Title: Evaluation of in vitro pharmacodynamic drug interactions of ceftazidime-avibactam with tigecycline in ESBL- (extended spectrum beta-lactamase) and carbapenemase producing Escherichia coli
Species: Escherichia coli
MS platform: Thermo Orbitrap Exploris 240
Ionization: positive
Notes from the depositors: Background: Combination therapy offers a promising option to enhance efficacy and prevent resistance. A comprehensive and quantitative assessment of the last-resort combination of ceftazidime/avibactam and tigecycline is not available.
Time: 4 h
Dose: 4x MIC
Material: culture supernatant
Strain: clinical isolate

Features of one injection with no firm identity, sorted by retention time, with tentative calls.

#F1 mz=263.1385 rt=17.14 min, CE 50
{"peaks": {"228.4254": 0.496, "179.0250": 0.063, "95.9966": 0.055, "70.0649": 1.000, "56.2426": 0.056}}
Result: Best ion formula, uncertain: C14H19N2O3+. (p = 0.52).
Assigned peaks: 70.0649 = C4H8N+
Ranked candidates for C14H18N2O3 [M+H]+: Prolylyphenylalanine, O=C(O)C(Cc1ccccc1)NC(=O)C1CCCN1: 29%; something else: 71%

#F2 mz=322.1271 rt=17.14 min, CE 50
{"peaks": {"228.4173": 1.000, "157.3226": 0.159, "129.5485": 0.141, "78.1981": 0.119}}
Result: Composition C12H21KN5O3+; not identified further. Another ion of the same compound would help confirm this. Much of the strong signal is not assigned to this ion.

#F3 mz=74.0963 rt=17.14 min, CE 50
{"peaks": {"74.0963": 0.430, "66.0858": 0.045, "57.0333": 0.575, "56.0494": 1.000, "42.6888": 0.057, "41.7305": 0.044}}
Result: Best ion formula, uncertain: C4H12N+. Much of the strong signal is not assigned to this ion. The spectrum may be mixed.

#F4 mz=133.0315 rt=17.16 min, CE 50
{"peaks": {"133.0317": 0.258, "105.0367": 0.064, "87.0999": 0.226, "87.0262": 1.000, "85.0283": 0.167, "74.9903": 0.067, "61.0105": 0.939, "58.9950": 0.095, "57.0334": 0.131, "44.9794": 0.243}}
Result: Ion C5H9O2S+, likely [M+H]+ of C5H8O2S; structure open. (p = 0.73) The spectrum may be mixed.
Assigned peaks: 133.0317 = precursor; 105.0367 = C4H9OS+ (loss of CO); 87.0262 = C4H7S+ (loss of CH2O2); 85.0283 = C4H5O2+ (loss of CH4S); 74.9903 = C2H3OS+ (loss of C3H6O); 61.0105 = C2H5S+ (loss of C3H4O2); 58.9950 = C2H3S+ (loss of C3H6O2); 57.0334 = C3H5O+ (loss of C2H4OS); 44.9794 = CHS+ (loss of C4H8O2)
Ranked candidates for C5H8O2S [M+H]+: 3-methylsulfanyloxolan-2-one, CSC1CCOC1=O: 19%; something else: 81%

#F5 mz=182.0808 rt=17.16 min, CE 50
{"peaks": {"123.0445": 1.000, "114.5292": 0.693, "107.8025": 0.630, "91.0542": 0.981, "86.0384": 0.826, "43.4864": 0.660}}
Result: Composition C9H12NO3+; not identified further. Much of the strong signal is not assigned to this ion.

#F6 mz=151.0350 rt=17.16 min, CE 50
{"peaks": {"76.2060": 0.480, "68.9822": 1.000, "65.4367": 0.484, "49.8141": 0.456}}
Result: Likely magnesium adduct ion: MgC5H7N2O2+. A better scan would help confirm this. (p = 0.82)

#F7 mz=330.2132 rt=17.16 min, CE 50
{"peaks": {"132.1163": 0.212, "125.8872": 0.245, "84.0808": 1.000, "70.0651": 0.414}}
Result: Ion C14H28N5O4+, likely [M+H]+ of C14H27N5O4; structure open. A better scan would help confirm this. (p = 0.72).
Assigned peaks: 84.0808 = C5H10N+; 70.0651 = C4H8N+

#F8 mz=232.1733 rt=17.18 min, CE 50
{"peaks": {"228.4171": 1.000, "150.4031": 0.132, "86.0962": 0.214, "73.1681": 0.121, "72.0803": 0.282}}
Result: Composition C11H23N2O3+; not identified further. The selected precursor is its M+1 isotope peak.

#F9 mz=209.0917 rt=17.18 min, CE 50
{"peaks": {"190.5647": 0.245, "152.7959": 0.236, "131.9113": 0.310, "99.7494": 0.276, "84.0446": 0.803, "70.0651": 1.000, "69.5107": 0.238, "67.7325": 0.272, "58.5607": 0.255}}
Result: Composition C10H13N2O3+; not identified further. Much of the strong signal is not assigned to this ion.

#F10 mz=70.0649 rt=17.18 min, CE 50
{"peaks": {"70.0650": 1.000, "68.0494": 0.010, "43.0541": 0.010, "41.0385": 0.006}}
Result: Composition C4H8N+; not identified further. (p = 0.99).
Assigned peaks: 70.0650 = precursor; 43.0541 = C3H7+ (loss of HCN); 41.0385 = C3H5+ (loss of CH3N)

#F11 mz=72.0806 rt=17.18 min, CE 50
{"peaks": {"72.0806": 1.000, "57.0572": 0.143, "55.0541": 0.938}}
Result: Composition C4H10N+; not identified further. (p = 1.00).
Assigned peaks: 72.0806 = precursor; 55.0541 = C4H7+ (loss of NH3)

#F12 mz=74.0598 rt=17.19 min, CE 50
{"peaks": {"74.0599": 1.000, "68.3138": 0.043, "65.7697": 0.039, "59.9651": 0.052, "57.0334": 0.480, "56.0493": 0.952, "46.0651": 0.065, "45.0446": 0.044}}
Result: Ion C3H8NO+, likely [M+H]+ of C3H7NO; structure open. (p = 0.89).
Assigned peaks: 74.0599 = precursor; 57.0334 = C3H5O+ (loss of NH3); 56.0493 = C3H6N+ (loss of H2O); 46.0651 = C2H8N+ (loss of CO)
Ranked candidates for C3H7NO [M+H]+: Aminoacetone, CC(=O)CN: 39%; Propanamide, CCC(N)=O: 9%; 2-aminoprop-2-en-1-ol, C=C(N)CO: 3%; something else: 49%

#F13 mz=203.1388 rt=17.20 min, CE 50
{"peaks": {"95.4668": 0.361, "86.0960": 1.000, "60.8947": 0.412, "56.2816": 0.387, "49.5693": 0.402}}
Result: Composition C9H19N2O3+; not identified further. A better scan would help confirm this. Much of the strong signal is not assigned to this ion.

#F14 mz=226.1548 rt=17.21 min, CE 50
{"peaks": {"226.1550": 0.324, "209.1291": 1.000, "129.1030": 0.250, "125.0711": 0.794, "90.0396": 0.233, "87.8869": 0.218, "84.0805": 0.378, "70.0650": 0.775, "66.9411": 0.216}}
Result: Ion C11H20N3O2+, likely [M+H]+ of C11H19N3O2; structure open. (p = 0.79).
Assigned peaks: 226.1550 = precursor; 209.1291 = C11H17N2O2+ (loss of NH3); 129.1030 = C6H13N2O+ (loss of C5H7NO); 125.0711 = C6H9N2O+; 84.0805 = C5H10N+; 70.0650 = C4H8N+
Ranked candidates for C11H19N3O2 [M+H]+: NCCCCC1NC(=O)C2CCCN2C1=O: 30%; something else: 70%

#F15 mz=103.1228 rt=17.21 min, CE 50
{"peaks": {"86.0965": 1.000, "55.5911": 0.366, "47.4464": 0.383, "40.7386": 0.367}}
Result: Composition C5H15N2+; not identified further. A better scan would help confirm this.

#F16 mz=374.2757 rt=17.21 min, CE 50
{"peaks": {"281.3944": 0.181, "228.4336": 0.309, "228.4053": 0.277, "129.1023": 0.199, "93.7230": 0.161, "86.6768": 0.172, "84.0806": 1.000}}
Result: Best ion formula, uncertain: C17H36N5O4+. (p = 0.57).
Assigned peaks: 129.1023 = C6H13N2O+; 84.0806 = C5H10N+
Ranked candidates for C17H35N5O4 [M+H]+: lysylvalyllysine, CC(C)C(NC(=O)C(N)CCCCN)C(=O)NC(CCCCN)C(=O)O: 11%; Lys-Lys-Val, CC(C)C(NC(=O)C(CCCCN)NC(=O)C(N)CCCCN)C(=O)O: 9%; valyllysyllysine, CC(C)C(N)C(=O)NC(CCCCN)C(=O)NC(CCCCN)C(=O)O: 6%; something else: 74%

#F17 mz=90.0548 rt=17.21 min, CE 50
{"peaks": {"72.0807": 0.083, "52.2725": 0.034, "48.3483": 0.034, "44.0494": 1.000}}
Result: Tentatively Alanine, CC(N)C(=O)O (C3H7NO2, [M+H]+). Class: Carboxylic acids and derivatives. (p = 0.51).
Assigned peaks: 44.0494 = C2H6N+ (loss of CH2O2)
Ranked candidates for C3H7NO2 [M+H]+: Alanine, CC(N)C(=O)O: 51%; Sarcosine, CNCC(=O)O: 13%; something else: 36%

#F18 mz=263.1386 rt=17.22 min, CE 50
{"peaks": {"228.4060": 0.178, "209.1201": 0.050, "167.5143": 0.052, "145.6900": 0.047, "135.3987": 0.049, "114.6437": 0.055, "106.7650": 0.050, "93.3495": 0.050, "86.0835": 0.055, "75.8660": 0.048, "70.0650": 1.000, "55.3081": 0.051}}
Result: Best ion formula, uncertain: C14H19N2O3+. (p = 0.79).
Assigned peaks: 70.0650 = C4H8N+
Ranked candidates for C14H18N2O3 [M+H]+: Prolylyphenylalanine, O=C(O)C(Cc1ccccc1)NC(=O)C1CCCN1: 23%; something else: 77%

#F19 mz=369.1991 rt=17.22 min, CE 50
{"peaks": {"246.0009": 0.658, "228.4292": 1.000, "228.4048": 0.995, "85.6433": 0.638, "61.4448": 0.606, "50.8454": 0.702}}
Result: Best ion formula, uncertain: C14H25N8O4+. A better scan would help confirm this. Much of the strong signal is not assigned to this ion.

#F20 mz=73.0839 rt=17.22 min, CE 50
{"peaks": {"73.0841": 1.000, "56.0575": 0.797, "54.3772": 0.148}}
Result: Composition C4H10N+; not identified further. The selected precursor is its M+1 isotope peak.

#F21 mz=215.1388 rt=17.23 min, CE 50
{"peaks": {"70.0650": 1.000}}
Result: [M+H]+ of C10H18N2O3; probably H-Pro-Val-OH, CC(C)C(NC(=O)C1CCCN1)C(=O)O or a near isomer. Class: Carboxylic acids and derivatives. (p = 0.78).
Assigned peaks: 70.0650 = C4H8N+
Ranked candidates for C10H18N2O3 [M+H]+: H-Pro-Val-OH, CC(C)C(NC(=O)C1CCCN1)C(=O)O: 78%; something else: 22%

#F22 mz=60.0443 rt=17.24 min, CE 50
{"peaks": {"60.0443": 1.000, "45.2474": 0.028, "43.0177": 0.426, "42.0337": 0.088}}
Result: Composition C2H6NO+; not identified further. Possibly formed in the source. (p = 1.00).
Assigned peaks: 60.0443 = precursor; 43.0177 = C2H3O+ (loss of NH3); 42.0337 = C2H4N+ (loss of H2O)

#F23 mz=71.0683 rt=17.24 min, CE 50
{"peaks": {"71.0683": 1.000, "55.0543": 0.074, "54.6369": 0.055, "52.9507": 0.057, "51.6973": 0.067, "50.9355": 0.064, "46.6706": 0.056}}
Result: Composition C4H8N+; not identified further. The selected precursor is its M+1 isotope peak.

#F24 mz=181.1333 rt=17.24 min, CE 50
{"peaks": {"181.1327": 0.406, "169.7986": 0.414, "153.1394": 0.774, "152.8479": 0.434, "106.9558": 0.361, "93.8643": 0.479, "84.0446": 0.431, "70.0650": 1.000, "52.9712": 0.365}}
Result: Best ion formula, uncertain: C10H17N2O+. (p = 0.64).
Assigned peaks: 181.1327 = precursor; 153.1394 = C9H17N2+ (loss of CO); 84.0446 = C4H6NO+ (loss of C6H11N); 70.0650 = C4H8N+
Ranked candidates for C10H16N2O [M+H]+: Smipine, O=CN1CCCCC1C1=NCCC1: 14%; 2-(3,4-dihydro-2H-pyrrol-4-yl)piperidine-1-carbaldehyde, O=CN1CCCCC1C1C=NCC1: 7%; something else: 79%

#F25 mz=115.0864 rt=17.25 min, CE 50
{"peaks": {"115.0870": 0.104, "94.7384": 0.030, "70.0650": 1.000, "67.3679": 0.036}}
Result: Composition C5H11N2O+; not identified further. A better scan would help confirm this. (p = 0.98).
Assigned peaks: 115.0870 = precursor; 70.0650 = C4H8N+ (loss of CH3NO)
Ranked candidates: Ornithine, NCCCC(N)C(=O)O as [M+H-H2O]+: 30%; prolinamide, NC(=O)C1CCCN1 as [M+H]+: 7%; 3-methylazetidine-2-carboxamide, CC1CNC1C(N)=O as [M+H]+: 3%; something else: 60%
